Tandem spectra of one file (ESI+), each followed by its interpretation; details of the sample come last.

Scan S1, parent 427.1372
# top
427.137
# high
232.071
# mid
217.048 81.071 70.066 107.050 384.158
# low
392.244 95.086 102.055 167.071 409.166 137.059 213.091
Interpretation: Small ions: 107.050 C7H7O+, 102.055 C4H8NO2+, 95.086 C7H11+, 81.071 C6H9+, 70.066 C4H8N+. No formula scored well. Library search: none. Elutes at 739 s.

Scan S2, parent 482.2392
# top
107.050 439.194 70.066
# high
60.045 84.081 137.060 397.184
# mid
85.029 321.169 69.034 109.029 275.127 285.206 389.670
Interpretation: Small ions: 109.029 C6H5O2+, 107.050 C7H7O+, 85.029 C4H5O2+, 84.081 C5H10N+, 70.066 C4H8N+, 69.034 C4H5O+. No formula scored well. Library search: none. Elutes at 740 s.

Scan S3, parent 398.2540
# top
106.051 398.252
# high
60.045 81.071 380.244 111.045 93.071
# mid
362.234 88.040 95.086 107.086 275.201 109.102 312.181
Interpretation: Mass differences fit H2O to 380.244, 2 H2O to 362.234. Small ions: 111.045 C6H7O2+, 109.102 C8H13+, 107.086 C8H11+, 106.051 C3H8NO3+, 95.086 C7H11+, 93.071 C7H9+, 88.040 C3H6NO2+, 81.071 C6H9+. No formula scored well. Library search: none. Elutes at 740 s.

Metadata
Sample origin: Cyrtopodium glutiniferum
MS platform: Q Exactive Plus
Preparation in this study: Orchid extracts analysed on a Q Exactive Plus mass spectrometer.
Study design: Extracts of the orchid Cyrtopodium glutiniferum from the Brazilian Atlantic Forest were profiled by LC-MS for bioprospecting of potentially therapeutic compounds. Runs come from two sample groups, each with three samples injected in triplicate.
Title: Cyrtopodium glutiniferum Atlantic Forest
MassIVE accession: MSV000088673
